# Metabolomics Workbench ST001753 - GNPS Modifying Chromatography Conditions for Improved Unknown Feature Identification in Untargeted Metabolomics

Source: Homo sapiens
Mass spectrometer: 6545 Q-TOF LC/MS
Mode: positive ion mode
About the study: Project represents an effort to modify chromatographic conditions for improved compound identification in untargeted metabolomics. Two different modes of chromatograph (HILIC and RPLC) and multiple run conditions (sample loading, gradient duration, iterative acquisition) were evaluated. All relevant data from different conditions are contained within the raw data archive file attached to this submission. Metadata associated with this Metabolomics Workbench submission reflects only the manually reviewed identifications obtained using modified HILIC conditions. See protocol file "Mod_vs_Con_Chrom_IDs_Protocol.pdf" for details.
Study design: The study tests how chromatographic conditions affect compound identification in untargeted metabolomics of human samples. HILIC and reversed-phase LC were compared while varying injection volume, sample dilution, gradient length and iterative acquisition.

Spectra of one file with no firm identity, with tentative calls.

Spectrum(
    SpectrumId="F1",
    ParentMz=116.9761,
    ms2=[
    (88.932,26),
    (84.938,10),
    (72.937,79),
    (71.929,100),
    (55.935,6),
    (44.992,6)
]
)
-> Likely inorganic or metal-containing ion.

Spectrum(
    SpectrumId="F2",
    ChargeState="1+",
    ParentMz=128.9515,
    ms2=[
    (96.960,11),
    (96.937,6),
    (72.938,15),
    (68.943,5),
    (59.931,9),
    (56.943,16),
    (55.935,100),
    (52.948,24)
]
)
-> Likely inorganic or metal-containing ion.

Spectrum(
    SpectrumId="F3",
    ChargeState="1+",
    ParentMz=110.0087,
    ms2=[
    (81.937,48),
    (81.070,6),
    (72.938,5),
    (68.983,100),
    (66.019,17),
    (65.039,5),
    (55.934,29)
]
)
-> Likely inorganic or metal-containing ion.

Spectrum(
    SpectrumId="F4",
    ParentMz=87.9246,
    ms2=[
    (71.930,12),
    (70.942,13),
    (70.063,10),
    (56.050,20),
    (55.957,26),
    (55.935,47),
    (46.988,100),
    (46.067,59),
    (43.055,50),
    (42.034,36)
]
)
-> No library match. No confident formula.

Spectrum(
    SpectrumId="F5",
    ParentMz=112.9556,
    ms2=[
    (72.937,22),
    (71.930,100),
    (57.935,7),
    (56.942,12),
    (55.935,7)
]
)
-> Likely inorganic or metal-containing ion.

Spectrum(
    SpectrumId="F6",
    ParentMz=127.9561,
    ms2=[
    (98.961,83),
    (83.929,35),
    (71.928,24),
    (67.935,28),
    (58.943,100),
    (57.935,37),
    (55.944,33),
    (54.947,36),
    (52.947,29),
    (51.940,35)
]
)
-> Likely inorganic or metal-containing ion.

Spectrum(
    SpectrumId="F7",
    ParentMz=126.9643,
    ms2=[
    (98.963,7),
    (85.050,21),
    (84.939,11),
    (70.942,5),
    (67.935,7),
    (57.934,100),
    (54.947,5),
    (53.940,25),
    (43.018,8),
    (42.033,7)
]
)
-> Likely inorganic or metal-containing ion.

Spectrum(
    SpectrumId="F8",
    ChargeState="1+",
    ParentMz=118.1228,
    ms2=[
    (118.123,15,"precursor"),
    (100.112,31,"C6H14N+ loss of H2O"),
    (74.097,13,"C4H12N+ loss of C2H4O"),
    (72.938,9),
    (72.081,41,"C4H10N+ loss of C2H6O"),
    (71.930,8),
    (59.073,100),
    (58.066,76,"C3H8N+ loss of C3H8O"),
    (45.034,22,"C2H5O+ loss of C4H11N"),
    (44.050,59,"C2H6N+ loss of C4H10O")
]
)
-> Likely N,N-Diethylethanolamine, CCN(CC)CCO (C6H15NO, [M+H]+). Class: Organonitrogen compounds.
Ranked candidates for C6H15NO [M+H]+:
N,N-Diethylethanolamine, CCN(CC)CCO (80%)
not listed (20%)

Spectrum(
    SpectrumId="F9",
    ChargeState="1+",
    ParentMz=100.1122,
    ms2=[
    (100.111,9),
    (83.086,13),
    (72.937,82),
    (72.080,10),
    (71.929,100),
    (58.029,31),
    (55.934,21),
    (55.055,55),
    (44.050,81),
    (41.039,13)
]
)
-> C6H14N+; most likely C6H13N as [M+H]+. No structure assigned. Some main peaks are unassigned, so the spectrum may be mixed.

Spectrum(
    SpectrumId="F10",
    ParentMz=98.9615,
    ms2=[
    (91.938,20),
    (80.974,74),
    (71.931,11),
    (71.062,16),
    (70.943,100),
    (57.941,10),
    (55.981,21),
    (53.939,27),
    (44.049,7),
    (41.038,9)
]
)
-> Likely inorganic or metal-containing ion.

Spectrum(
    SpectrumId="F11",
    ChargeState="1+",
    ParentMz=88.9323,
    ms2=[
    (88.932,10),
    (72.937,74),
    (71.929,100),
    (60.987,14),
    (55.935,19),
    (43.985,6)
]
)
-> Likely inorganic or metal-containing ion.

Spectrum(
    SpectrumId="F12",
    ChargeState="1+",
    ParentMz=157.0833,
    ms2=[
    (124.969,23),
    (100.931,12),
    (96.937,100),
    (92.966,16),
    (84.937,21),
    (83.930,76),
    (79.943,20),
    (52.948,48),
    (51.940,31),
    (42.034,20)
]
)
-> Likely inorganic or metal-containing ion.

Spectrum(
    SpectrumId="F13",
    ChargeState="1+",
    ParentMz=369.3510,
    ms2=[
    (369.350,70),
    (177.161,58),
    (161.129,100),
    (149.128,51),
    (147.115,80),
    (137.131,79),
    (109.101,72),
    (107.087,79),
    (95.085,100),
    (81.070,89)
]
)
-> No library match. No confident formula. Low-mass fragments fit 149.128 C6H17N2O2+, 109.101 C8H13+, 95.085 C7H11+, 81.070 C6H9+.

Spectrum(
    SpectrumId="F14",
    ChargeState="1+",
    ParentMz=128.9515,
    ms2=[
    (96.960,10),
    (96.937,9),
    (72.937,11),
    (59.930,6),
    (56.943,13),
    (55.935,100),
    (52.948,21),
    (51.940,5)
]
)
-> Likely inorganic or metal-containing ion.

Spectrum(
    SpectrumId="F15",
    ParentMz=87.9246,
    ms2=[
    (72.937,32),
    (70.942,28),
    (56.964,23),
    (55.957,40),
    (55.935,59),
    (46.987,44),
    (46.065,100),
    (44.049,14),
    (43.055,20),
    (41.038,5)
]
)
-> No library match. No confident formula.
